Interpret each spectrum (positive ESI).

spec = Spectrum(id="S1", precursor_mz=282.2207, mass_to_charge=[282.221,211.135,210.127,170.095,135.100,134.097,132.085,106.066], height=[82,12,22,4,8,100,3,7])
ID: Tentatively N-phenyl-4-(2,4,4-trimethylpentan-2-yl)aniline, CC(C)(C)CC(C)(C)c1ccc(Nc2ccccc2)cc1 (C20H27N, [M+H]+). Class: Benzene and substituted derivatives. tR 510 s.
Annotated peaks: 106.066: C7H8N+ | 134.097: C9H12N+ | 210.127: C15H16N+ loss of C5H12 | 282.221: C20H28N+ (precursor)
Structure candidates for C20H27N [M+H]+, most likely first: N-phenyl-4-(2,4,4-trimethylpentan-2-yl)aniline, CC(C)(C)CC(C)(C)c1ccc(Nc2ccccc2)cc1 55% | DBDPA, CC(C)(C)c1ccc(Nc2ccc(C(C)(C)C)cc2)cc1 10% | 4-(2-methylheptan-2-yl)-N-phenylaniline, CCCCCC(C)(C)c1ccc(Nc2ccccc2)cc1 6% | other 29%

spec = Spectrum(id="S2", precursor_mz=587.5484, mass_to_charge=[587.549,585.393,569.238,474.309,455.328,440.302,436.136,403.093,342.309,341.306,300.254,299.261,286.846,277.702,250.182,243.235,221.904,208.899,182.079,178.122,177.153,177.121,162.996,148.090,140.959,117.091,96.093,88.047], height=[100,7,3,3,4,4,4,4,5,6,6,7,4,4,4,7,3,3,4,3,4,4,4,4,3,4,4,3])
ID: Composition C36H72N2NaO2+; not identified further. Another ion of the same compound would help confirm this. tR 511 s.

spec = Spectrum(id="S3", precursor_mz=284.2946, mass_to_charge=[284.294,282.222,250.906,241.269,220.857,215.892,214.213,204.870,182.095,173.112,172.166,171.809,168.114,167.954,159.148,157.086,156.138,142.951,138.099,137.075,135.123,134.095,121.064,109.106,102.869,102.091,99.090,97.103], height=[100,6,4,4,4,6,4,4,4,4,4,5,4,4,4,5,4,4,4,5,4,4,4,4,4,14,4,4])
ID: Best ion formula, uncertain: C18H38NO+. tR 520 s.

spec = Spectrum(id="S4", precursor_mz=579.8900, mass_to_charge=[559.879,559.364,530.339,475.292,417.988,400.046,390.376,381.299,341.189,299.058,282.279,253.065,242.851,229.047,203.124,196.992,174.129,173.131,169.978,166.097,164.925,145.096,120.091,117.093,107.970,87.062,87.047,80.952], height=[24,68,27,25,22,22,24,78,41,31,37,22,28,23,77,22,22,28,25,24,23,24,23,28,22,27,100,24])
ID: Small ions: 145.096 C6H13N2O2+, 117.093 C6H13O2+. Formula: undetermined. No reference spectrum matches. tR 523 s.

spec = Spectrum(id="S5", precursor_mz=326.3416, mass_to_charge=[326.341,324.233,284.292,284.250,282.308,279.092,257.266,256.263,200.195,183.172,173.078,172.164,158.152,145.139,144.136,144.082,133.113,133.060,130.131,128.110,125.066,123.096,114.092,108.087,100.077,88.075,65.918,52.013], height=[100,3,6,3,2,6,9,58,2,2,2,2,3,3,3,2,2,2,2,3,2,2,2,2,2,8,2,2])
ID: [M+H]+ of C21H43NO; a weak lead is amylamine-C16:0, CCCCCCCCCCCCCCCC(=O)NCCCCC or something close to it. Class: Fatty Acyls. tR 534 s.
Annotated peaks: 88.075: C4H10NO+ | 100.077: C5H10NO+ | 256.263: C16H34NO+ loss of C5H10 | 326.341: C21H44NO+ (precursor)

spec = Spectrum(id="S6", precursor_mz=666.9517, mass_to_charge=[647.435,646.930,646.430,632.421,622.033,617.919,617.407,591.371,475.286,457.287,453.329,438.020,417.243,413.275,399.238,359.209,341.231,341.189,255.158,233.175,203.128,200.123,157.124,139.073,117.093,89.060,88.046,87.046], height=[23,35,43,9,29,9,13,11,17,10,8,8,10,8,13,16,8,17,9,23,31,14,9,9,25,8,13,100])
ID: Small ions: 89.060 C4H9O2+, 87.046 C4H7O2+. Formula: undetermined. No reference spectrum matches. tR 539 s.

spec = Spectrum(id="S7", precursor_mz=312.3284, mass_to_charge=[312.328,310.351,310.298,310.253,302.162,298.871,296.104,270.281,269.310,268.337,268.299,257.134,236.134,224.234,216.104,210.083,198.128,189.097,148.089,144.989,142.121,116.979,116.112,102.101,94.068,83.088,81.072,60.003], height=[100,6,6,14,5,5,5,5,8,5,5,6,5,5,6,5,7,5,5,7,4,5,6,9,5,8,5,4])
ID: Precursor loses C3H6 to 270.281. Small ions: 102.101 C4H12N3+, 83.088 C6H11+. Formula: undetermined. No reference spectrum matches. tR 548 s.

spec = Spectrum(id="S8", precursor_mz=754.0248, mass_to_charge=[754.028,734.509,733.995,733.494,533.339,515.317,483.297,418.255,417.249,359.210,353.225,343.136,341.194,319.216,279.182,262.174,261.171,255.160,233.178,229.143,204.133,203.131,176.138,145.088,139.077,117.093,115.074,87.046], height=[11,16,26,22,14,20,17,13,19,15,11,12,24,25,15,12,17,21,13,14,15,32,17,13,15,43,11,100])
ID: Small ions: 117.093 C6H13O2+, 87.046 C4H7O2+. Formula: undetermined. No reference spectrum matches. tR 557 s.

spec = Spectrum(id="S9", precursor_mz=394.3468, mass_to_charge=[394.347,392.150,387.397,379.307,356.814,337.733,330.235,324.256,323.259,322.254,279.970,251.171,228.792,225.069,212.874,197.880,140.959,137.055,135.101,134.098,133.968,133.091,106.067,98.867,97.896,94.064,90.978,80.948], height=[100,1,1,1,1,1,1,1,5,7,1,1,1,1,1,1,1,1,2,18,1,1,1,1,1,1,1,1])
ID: Ion C28H44N+, likely [M+H]+ of C28H43N; structure open. This scan alone may not settle the call. tR 566 s.
Annotated peaks: 134.098: C9H12N+ | 322.254: C23H32N+ loss of C5H12 | 394.347: C28H44N+ (precursor)
Structure candidates for C28H43N [M+H]+, most likely first: DODPA, CC(C)(C)CC(C)(C)c1ccc(Nc2ccc(C(C)(C)CC(C)(C)C)cc2)cc1 30% | CCC(C)CC(C)(C)c1ccc(Nc2ccc(C(C)(C)CC(C)(C)C)cc2)cc1 5% | other 65%

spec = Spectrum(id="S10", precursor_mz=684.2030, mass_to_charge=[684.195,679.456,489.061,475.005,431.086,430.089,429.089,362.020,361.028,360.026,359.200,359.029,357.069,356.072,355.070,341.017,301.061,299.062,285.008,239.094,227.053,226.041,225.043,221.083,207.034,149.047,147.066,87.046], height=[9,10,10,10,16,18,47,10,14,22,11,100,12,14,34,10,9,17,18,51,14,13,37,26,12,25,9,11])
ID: Likely siloxane background ion. tR 585 s.

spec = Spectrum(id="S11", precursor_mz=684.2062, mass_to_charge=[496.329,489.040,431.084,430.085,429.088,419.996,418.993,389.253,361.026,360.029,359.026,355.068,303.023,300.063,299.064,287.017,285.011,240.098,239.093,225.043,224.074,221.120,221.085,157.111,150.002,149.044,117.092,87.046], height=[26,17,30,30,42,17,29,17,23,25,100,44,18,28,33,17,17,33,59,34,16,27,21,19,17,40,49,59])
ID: Likely siloxane background ion. This scan alone may not settle the call. tR 587 s.

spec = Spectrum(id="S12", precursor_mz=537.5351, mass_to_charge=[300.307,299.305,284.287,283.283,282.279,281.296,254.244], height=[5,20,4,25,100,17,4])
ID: [M+H]+ of C34H68N2O2; a weak lead is N-[2-(hexadecanoylamino)ethyl]hexadecanamide, CCCCCCCCCCCCCCCC(=O)NCCNC(=O)CCCCCCCCCCCCCCC or something close to it. Class: Fatty Acyls. tR 590 s.
Annotated peaks: 281.296: C18H37N2+ | 282.279: C18H36NO+ | 299.305: C18H39N2O+
Structure candidates for C34H68N2O2 [M+H]+, most likely first: N-[2-(hexadecanoylamino)ethyl]hexadecanamide, CCCCCCCCCCCCCCCC(=O)NCCNC(=O)CCCCCCCCCCCCCCC 66% | other 34%

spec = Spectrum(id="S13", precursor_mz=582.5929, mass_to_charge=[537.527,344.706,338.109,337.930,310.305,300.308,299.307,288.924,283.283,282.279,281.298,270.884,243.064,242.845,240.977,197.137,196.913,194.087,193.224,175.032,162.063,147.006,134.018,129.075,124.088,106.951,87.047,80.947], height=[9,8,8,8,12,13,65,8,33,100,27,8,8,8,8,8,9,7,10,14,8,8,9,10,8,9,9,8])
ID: [M+NH4]+ of C36H72N2O2; a weak lead is N-[2-(hexadecanoylamino)ethyl]octadecanamide, CCCCCCCCCCCCCCCCCC(=O)NCCNC(=O)CCCCCCCCCCCCCCC or something close to it. This scan alone may not settle the call. tR 593 s.
Annotated peaks: 124.088: C6H10N3+ | 281.298: C18H37N2+ | 282.279: C18H36NO+ | 299.307: C18H39N2O+
Structure candidates for C36H72N2O2 [M+NH4]+, most likely first: N-[2-(hexadecanoylamino)ethyl]octadecanamide, CCCCCCCCCCCCCCCCCC(=O)NCCNC(=O)CCCCCCCCCCCCCCC 65% | other 35%

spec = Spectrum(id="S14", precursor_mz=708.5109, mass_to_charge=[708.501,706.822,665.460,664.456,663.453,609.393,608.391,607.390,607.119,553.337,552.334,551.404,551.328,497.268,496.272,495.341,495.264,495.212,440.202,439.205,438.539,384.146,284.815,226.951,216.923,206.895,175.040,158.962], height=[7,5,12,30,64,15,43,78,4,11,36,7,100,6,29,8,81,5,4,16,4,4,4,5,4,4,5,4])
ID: Precursor loses C2H7N to 663.453. Candidate ion formulas, none certain: C37H76NO7P2+ 0.12. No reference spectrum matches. tR 596 s.

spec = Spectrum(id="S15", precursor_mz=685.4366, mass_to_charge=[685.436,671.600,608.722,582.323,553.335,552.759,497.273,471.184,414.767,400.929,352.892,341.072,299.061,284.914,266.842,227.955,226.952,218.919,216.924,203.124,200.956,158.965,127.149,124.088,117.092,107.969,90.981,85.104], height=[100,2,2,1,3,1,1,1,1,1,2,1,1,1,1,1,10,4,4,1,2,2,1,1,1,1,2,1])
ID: Composition C42H63NaO4P+; not identified further. Another ion of the same compound would help confirm this. tR 599 s.

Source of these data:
Sample origin: Staphylococcus aureus
Acquired on: maxis
Preparation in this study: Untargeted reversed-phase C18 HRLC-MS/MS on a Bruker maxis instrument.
Study design: Untargeted metabolomics of two growth media, cation-adjusted Mueller-Hinton broth and RPMI, each with or without Staphylococcus aureus. The design compares culture against medium-only controls in each medium.
Medium: RPMI
Data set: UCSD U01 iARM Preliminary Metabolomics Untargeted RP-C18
Keywords: UCSD U01
